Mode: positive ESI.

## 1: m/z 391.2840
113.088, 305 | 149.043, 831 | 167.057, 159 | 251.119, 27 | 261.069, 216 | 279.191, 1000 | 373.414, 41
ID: Tentative composition C24H39O4+. This scan alone may not settle the call. Much of the strong signal is not assigned to this ion. Retention 48.2 min.

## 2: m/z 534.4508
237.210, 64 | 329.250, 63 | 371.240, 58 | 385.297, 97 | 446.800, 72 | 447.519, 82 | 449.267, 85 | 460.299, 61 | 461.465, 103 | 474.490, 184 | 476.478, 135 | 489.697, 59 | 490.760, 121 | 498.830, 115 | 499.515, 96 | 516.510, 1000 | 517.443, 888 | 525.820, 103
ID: Tentative composition C33H60NO4+. This scan alone may not settle the call. Retention 48.2 min.

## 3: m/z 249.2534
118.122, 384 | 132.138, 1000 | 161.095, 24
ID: Small ions: 132.138 C7H18NO+, 118.122 C6H16NO+. Retention 48.3 min.

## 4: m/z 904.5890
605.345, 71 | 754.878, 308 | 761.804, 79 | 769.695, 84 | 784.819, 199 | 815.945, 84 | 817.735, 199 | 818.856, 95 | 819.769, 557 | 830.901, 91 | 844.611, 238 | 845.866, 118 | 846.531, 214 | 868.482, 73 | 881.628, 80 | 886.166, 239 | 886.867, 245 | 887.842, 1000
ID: Tentative composition C47H87NO13P+. Much of the strong signal is not assigned to this ion. Retention 48.4 min.

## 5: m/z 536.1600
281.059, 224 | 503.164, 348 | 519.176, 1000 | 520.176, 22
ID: Likely siloxane background ion. This scan alone may not settle the call. Confidence 0.93. Retention 48.6 min.

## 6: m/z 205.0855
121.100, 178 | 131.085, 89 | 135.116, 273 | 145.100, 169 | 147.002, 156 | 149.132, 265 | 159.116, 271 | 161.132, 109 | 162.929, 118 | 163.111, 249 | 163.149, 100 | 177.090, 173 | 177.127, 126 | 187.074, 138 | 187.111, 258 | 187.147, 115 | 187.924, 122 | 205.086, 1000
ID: Tentative composition C12H13O3+. Retention 48.6 min.

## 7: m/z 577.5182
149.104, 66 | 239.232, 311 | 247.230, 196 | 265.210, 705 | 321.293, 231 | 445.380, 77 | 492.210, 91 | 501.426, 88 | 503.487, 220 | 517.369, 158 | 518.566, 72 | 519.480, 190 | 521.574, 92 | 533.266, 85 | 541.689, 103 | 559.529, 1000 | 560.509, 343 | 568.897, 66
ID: Composition C37H69O4+; not identified further. This scan alone may not settle the call. Retention 48.8 min.

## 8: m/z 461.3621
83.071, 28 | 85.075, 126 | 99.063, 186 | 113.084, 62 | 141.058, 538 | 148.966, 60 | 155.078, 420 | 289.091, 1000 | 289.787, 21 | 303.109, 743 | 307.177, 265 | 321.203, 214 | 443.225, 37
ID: Composition C29H49O4+; not identified further. This scan alone may not settle the call. Much of the strong signal is not assigned to this ion. Retention 48.9 min.

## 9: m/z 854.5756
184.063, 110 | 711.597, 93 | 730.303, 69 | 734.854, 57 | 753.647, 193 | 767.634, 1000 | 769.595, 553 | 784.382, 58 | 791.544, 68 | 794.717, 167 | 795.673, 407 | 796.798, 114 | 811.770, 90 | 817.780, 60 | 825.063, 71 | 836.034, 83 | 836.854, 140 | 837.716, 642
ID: Tentative composition C43H85NO13P+. This ion alone may not settle the call. Much of the strong signal is not assigned to this ion. Retention 49.0 min.

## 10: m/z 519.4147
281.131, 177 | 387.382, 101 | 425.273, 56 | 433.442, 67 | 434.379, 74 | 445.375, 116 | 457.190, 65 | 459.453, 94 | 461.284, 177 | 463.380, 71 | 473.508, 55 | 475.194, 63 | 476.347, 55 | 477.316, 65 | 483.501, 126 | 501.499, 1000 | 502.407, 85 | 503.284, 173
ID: Tentative composition C31H55N2O4+. This scan alone may not settle the call. Retention 49.0 min.

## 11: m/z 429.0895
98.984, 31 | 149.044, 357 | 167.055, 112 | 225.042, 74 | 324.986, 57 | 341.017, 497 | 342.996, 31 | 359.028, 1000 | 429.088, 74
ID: Likely siloxane background ion. Confidence 0.95. Retention 49.4 min.

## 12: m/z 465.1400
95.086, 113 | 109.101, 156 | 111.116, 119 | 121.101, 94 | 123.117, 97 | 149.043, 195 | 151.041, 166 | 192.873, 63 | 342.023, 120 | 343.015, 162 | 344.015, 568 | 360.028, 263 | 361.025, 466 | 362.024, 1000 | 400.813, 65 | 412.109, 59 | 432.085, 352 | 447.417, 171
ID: Small ions: 123.117 C9H15+, 121.101 C9H13+, 111.116 C8H15+, 109.101 C8H13+, 95.086 C7H11+. Retention 49.6 min.

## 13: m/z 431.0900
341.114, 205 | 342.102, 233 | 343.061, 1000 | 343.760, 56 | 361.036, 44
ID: Formula candidates: C20H19N2O7S+ (87% of fragment height). Retention 49.6 min.

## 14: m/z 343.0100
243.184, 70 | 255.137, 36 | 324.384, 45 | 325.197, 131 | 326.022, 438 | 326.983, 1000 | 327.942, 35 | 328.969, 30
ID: Likely inorganic or metal-containing ion. This scan alone may not settle the call. Confidence 0.78. Retention 49.7 min.

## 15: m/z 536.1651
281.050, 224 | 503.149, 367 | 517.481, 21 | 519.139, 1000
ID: Likely siloxane background ion. This scan alone may not settle the call. Confidence 0.93. Retention 49.7 min.

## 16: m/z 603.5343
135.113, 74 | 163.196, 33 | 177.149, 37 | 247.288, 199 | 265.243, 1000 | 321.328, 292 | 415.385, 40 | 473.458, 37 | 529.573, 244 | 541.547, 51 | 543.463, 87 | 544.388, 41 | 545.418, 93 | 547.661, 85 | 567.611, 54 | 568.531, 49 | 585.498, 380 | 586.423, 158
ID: Composition C39H71O4+; not identified further. This scan alone may not settle the call. Retention 49.8 min.

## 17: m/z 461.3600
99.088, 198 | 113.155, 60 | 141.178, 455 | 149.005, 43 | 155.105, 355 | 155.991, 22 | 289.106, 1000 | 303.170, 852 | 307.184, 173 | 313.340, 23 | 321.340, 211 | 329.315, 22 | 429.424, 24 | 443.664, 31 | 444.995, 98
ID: Composition C29H49O4+; not identified further. This scan alone may not settle the call. Much of the strong signal is not assigned to this ion. Retention 49.9 min.

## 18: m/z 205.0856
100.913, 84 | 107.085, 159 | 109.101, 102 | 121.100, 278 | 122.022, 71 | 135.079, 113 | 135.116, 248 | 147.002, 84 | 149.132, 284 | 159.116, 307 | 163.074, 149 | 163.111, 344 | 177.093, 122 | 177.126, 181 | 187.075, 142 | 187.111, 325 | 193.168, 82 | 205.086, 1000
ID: Tentative composition C12H13O3+. The call may need more than this one scan. Retention 49.9 min.

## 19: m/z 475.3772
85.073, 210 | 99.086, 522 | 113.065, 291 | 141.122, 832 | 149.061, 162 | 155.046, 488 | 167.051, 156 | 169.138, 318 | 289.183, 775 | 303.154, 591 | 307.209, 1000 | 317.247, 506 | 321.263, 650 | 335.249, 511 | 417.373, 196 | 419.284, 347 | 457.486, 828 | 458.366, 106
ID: Composition C30H51O4+; not identified further. This scan alone may not settle the call. Much of the strong signal is not assigned to this ion. Retention 50.0 min.

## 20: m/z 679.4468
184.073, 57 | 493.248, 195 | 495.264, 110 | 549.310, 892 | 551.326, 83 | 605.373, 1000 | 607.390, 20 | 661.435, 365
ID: Formula candidates: C44H59N2O4+ (100% of fragment height). Precursor loses H2O to 661.435. Retention 50.0 min.

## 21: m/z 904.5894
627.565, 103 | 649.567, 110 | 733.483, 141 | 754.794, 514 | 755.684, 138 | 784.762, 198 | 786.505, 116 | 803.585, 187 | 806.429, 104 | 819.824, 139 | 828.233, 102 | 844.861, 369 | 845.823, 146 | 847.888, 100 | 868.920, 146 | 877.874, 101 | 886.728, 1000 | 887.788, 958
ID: Tentative composition C47H87NO13P+. Much of the strong signal is not assigned to this ion. Retention 50.2 min.

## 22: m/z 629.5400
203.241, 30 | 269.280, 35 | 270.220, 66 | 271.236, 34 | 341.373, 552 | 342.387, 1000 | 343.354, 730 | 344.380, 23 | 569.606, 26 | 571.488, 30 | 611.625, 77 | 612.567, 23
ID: Tentative composition C41H71O4+. The selected precursor is its M+2 isotope peak. Retention 50.4 min.

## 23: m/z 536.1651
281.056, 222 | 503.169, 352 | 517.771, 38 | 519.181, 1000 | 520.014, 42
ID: Likely siloxane background ion. This scan alone may not settle the call. Confidence 0.93. Retention 50.8 min.

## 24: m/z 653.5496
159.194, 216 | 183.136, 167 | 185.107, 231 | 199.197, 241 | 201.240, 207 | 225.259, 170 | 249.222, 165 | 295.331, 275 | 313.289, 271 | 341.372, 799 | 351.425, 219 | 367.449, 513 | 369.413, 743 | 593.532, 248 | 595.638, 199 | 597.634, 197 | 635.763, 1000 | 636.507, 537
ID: Composition C43H73O4+; not identified further. This scan alone may not settle the call. Retention 50.8 min.

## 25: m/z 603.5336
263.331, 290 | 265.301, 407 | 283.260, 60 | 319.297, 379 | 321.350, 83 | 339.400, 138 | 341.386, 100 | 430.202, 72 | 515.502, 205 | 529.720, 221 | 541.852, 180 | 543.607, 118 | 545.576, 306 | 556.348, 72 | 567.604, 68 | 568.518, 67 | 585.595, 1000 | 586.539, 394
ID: Tentative composition C39H71O4+. Retention 50.9 min.

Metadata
Source: Homo sapiens
Instrument: LTQ Orbitrap Velos
Study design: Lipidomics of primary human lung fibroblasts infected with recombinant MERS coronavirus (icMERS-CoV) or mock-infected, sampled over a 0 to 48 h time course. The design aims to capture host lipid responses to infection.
This injection: treatment: icMERS-CoV infection; method: lipidomics LC-MS/MS, HSST3 column, positive mode; time: 36 h; material: primary lung fibroblasts
Data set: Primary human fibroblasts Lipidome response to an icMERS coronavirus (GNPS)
